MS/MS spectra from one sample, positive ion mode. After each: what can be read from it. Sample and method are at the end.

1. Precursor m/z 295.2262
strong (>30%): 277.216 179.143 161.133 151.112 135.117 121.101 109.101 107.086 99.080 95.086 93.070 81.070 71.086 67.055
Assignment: C18H31O3+; most likely C18H30O3 as [M+H]+. No structure assigned. Class: Fatty Acyls. (p = 0.96). Observed at 319 s.
Peaks: 277.216 = C18H29O2+ loss of H2O; 179.143 = C12H19O+; 161.133 = C12H17+; 151.112 = C10H15O+; 135.117 = C10H15+; 121.101 = C9H13+; 109.101 = C8H13+; 107.086 = C8H11+; 99.080 = C6H11O+; 95.086 = C7H11+; 93.070 = C7H9+; 81.070 = C6H9+; 71.086 = C5H11+; 67.055 = C5H7+

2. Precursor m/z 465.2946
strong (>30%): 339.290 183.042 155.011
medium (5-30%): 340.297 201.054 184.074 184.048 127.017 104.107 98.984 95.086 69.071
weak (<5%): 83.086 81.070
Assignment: C23H46O7P+; most likely C23H45O7P as [M+H]+. No structure assigned. Class: Glycerophospholipids. (p = 0.80). Observed at 287 s.
Candidates for C23H45O7P [M+H]+, with the chance of each: CCCCCCCCC=CCCCCCCCC(=O)OCC(O)COP(=O)(O)OCC: 0.30; CCCCCCCCC=CCCCCCCCC(=O)OCC(O)COP(=O)(OC)OC: 0.11; not listed: 0.59
Peaks: 339.290 = C21H39O3+; 184.074 = C9H12O4+•; 183.042 = C5H12O5P+; 155.011 = C3H8O5P+; 98.984 = H4O4P+; 95.086 = C7H11+; 83.086 = C6H11+; 81.070 = C6H9+; 69.071 = C5H9+

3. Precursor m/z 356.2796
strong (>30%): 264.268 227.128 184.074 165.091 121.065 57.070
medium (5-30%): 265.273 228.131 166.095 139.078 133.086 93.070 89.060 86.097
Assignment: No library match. No formula scored well. By mass alone: 93.070 C7H9+, 89.060 C4H9O2+, 86.097 C5H12N+, 57.070 C4H9+. Commonly read as 89.060 (polyethylene glycol unit), though other structures fit. Observed at 321 s.

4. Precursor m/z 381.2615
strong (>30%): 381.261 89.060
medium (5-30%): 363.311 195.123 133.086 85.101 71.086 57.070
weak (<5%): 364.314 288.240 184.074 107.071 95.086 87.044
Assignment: C20H38NaO5+; most likely C20H38O5 as [M+Na]+. No structure assigned. A better scan would help confirm this. (p = 0.91). Observed at 334 s.
Peaks: 381.261 = precursor; 195.123 = C8H19O5+; 107.071 = C4H11O3+; 95.086 = C7H11+; 87.044 = C4H7O2+; 85.101 = C6H13+; 71.086 = C5H11+; 57.070 = C4H9+

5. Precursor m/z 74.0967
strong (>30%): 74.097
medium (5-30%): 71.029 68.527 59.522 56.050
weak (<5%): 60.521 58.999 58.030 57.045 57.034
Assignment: Tentative composition C4H12N+. A better scan would help confirm this. Observed at 289 s.

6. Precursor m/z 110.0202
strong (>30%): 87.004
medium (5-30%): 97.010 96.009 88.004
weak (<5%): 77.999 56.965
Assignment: Likely magnesium adduct ion: MgC2H4N3O+. A better scan would help confirm this. (p = 0.89). Observed at 279 s.

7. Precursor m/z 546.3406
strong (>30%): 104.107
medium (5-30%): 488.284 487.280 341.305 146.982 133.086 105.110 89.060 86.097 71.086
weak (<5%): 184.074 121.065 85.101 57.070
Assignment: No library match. No formula scored well. By mass alone: 104.107 C5H14NO+, 89.060 C4H9O2+, 86.097 C5H12N+, 71.086 C5H11+. Commonly read as 104.107 (choline), though other structures fit. Observed at 328 s.

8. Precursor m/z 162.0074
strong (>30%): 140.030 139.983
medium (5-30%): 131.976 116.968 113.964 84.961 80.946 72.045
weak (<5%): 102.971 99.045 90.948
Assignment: Reads as inorganic or metal-containing ion. (p = 0.80). Observed at 277 s.

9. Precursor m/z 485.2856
strong (>30%): 313.273
medium (5-30%): 314.277 183.042 165.091 155.011 133.086 121.065 98.984 95.086 89.060 85.101 81.070 71.086 57.070
Assignment: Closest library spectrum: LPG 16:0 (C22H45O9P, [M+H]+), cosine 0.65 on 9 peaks; too weak to name it. Tentative formulas, best first: C22H46O9P+ (score 0.17, explains 93%). By mass alone: 95.086 C7H11+, 89.060 C4H9O2+, 85.101 C6H13+, 81.070 C6H9+, 71.086 C5H11+, 57.070 C4H9+. Commonly read as 89.060 (polyethylene glycol unit), though other structures fit. Observed at 328 s.

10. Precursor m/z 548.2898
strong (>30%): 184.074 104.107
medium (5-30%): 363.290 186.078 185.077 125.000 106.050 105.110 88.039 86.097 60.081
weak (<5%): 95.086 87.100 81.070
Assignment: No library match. No formula scored well. By mass alone: 106.050 C3H8NO3+, 104.107 C5H14NO+, 88.039 C3H6NO2+, 86.097 C5H12N+, 60.081 C3H10N+. Commonly read as 104.107 (choline), though other structures fit. Observed at 313 s.

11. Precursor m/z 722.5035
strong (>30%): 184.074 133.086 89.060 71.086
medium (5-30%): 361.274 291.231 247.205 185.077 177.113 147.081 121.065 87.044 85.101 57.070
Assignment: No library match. No formula scored well. By mass alone: 89.060 C4H9O2+, 87.044 C4H7O2+, 85.101 C6H13+, 71.086 C5H11+, 57.070 C4H9+. Commonly read as 89.060 (polyethylene glycol unit), though other structures fit. Observed at 325 s.

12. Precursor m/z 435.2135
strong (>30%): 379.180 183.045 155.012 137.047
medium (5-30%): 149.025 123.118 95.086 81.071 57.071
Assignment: Tentatively CC(C)(C)c1cc(CCC(=O)OCC(CO)(CO)CO)cc(C(C)(C)C)c1O (C22H36O6, [M+K]+). This ion alone may not settle the call. (p = 0.58). Observed at 283 s.
Peaks: 183.045 = C12H7O2+; 123.118 = C9H15+; 95.086 = C7H11+; 81.071 = C6H9+; 57.071 = C4H9+

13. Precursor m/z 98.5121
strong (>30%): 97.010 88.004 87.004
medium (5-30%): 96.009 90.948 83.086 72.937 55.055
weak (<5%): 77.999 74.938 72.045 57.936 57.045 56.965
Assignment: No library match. No formula scored well. Observed at 316 s.

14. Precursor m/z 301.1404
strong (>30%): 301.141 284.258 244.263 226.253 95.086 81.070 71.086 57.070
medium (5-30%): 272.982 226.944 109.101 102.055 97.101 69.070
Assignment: Tentative composition C16H22NaO4+. Observed at 326 s.

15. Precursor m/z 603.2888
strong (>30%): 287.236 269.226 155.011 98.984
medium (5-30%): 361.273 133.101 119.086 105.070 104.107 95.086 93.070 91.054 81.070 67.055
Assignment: Tentative composition C29H48O11P+. (p = 0.69). Observed at 307 s.
Peaks: 361.273 = C23H37O3+; 287.236 = C20H31O+; 269.226 = C20H29+; 155.011 = C3H8O5P+; 133.101 = C10H13+; 119.086 = C9H11+; 105.070 = C8H9+; 98.984 = H4O4P+; 95.086 = C7H11+; 93.070 = C7H9+; 91.054 = C7H7+; 81.070 = C6H9+; 67.055 = C5H7+

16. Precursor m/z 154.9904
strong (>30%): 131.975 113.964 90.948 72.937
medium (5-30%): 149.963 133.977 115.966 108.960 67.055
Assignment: Reads as inorganic or metal-containing ion. (p = 0.80). Observed at 302 s.

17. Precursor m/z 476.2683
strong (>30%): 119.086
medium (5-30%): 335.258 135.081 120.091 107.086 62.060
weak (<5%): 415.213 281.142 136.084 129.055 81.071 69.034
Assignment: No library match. No formula scored well. By mass alone: 119.086 C9H11+, 107.086 C8H11+, 62.060 C2H8NO+. Observed at 294 s.

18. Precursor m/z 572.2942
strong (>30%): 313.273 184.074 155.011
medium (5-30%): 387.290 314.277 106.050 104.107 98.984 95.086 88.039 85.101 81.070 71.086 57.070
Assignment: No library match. No formula scored well. By mass alone: 106.050 C3H8NO3+, 104.107 C5H14NO+, 95.086 C7H11+, 88.039 C3H6NO2+, 85.101 C6H13+, 81.070 C6H9+, 71.086 C5H11+, 57.070 C4H9+. Commonly read as 104.107 (choline), though other structures fit. Observed at 312 s.

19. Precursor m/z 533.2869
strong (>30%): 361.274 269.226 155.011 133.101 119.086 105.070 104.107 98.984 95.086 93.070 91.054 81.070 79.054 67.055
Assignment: A weak lead: LPG 20:4, C26H45O9P, [M+H]+. (p = 0.62). Observed at 317 s.
Peaks: 361.274 = C23H37O3+; 269.226 = C20H29+; 155.011 = C3H8O5P+; 133.101 = C10H13+; 119.086 = C9H11+; 105.070 = C8H9+; 98.984 = H4O4P+; 95.086 = C7H11+; 93.070 = C7H9+; 91.054 = C7H7+; 81.070 = C6H9+; 79.054 = C6H7+; 67.055 = C5H7+

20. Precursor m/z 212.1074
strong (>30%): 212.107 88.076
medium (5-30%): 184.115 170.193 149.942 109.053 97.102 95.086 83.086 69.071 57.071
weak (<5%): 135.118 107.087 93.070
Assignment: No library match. Tentative formulas, best first: C14H14NO+ (score 0.85, explains 73%). Under C14H14NO+: main product ions: 107.087 C8H11+, 93.070 C7H9+, 69.071 C5H9+, 57.071 C4H9+. Observed at 288 s.

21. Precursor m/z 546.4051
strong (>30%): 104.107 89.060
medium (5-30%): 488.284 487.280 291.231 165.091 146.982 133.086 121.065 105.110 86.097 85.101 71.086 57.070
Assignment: Tentative composition C29H56NO8+. (p = 0.76). Observed at 327 s.
Peaks: 291.231 = C19H31O2+; 165.091 = C10H13O2+; 121.065 = C8H9O+; 85.101 = C6H13+; 71.086 = C5H11+; 57.070 = C4H9+

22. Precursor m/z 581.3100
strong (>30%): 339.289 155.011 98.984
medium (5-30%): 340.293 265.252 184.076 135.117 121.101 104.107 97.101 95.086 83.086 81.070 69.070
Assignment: A weak lead: LPI 18:1, C27H51O12P, [M+H-H2O]+. (p = 0.53). Observed at 320 s.
Peaks: 339.289 = C21H39O3+; 265.252 = C18H33O+; 155.011 = C3H8O5P+; 135.117 = C10H15+; 121.101 = C9H13+; 98.984 = H4O4P+; 97.101 = C7H13+; 95.086 = C7H11+; 83.086 = C6H11+; 81.070 = C6H9+; 69.070 = C5H9+

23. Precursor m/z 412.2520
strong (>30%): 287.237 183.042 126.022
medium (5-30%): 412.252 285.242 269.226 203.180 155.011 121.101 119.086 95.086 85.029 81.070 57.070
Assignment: C22H38NO4S+; most likely C22H37NO4S as [M+H]+. No structure assigned. (p = 0.74). Observed at 324 s.
Peaks: 412.252 = precursor; 287.237 = C20H31O+; 285.242 = C17H33O3+; 269.226 = C20H29+; 203.180 = C15H23+; 126.022 = C2H8NO3S+; 121.101 = C9H13+; 119.086 = C9H11+; 95.086 = C7H11+; 85.029 = C4H5O2+; 81.070 = C6H9+; 57.070 = C4H9+

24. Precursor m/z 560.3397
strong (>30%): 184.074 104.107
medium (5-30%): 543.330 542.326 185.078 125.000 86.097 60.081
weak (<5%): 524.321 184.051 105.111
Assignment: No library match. Tentative formulas, best first: C30H51NNaO5S+ (score 0.12, explains 87%). By mass alone: 104.107 C5H14NO+, 86.097 C5H12N+, 60.081 C3H10N+. Commonly read as 104.107 (choline), though other structures fit. Observed at 274 s.

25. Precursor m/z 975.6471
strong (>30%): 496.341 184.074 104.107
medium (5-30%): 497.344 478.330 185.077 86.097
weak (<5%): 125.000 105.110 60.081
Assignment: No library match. No formula scored well. By mass alone: 104.107 C5H14NO+, 86.097 C5H12N+. Commonly read as 104.107 (choline), though other structures fit. Observed at 313 s.

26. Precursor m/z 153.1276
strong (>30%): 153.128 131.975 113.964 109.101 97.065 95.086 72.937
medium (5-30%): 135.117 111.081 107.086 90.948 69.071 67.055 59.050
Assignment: The ion is C10H17O+. Observed at 284 s.

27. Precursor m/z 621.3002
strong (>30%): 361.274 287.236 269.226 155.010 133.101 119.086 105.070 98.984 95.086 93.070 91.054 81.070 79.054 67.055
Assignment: A weak lead: LPI 20:4, C29H49O12P, [M+H]+. (p = 0.64). Observed at 308 s.
Peaks: 361.274 = C23H37O3+; 287.236 = C20H31O+; 269.226 = C20H29+; 155.010 = C3H8O5P+; 133.101 = C10H13+; 119.086 = C9H11+; 105.070 = C8H9+; 98.984 = H4O4P+; 95.086 = C7H11+; 93.070 = C7H9+; 91.054 = C7H7+; 81.070 = C6H9+; 79.054 = C6H7+; 67.055 = C5H7+

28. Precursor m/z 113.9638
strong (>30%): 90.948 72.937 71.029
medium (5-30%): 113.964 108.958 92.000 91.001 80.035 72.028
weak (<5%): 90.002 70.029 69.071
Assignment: Likely iron adduct ion: FeC2H4NO+. (p = 0.97). Observed at 274 s.

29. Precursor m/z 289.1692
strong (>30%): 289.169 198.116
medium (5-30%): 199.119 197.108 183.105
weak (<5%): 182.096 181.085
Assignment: Tentatively DTPD, Cc1ccccc1Nc1ccc(Nc2ccccc2C)cc1 (C20H20N2, [M+H]+). Class: Benzene and substituted derivatives. (p = 0.68). Observed at 329 s.
Candidates for C20H20N2 [M+H]+, with the chance of each: DTPD, Cc1ccccc1Nc1ccc(Nc2ccccc2C)cc1: 0.68; 1-N,4-N-bis(4-methylphenyl)benzene-1,4-diamine, Cc1ccc(Nc2ccc(Nc3ccc(C)cc3)cc2)cc1: 0.08; 1-N,4-N-bis(3-methylphenyl)benzene-1,4-diamine, Cc1cccc(Nc2ccc(Nc3cccc(C)c3)cc2)c1: 0.03; not listed: 0.21
Peaks: 289.169 = precursor; 198.116 = C13H14N2+•; 197.108 = C13H13N2+ loss of C7H8

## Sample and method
Organism or sample type: Mus musculus
Acquired on: Q-Exactive
Preparation in this study: Small molecules extracted from frozen mesenteric lymph nodes; analysed on a Q-Exactive mass spectrometer.
Run details: time: 6 weeks; genotype: LDLR knockout; material: mesenteric lymph node; medium: high-fat diet; treatment: room air control; latitude and longitude as deposited: 32.84 N, 117.26 W
Study: Mouse Mesenteric Lymph Node Metabolites
Accession: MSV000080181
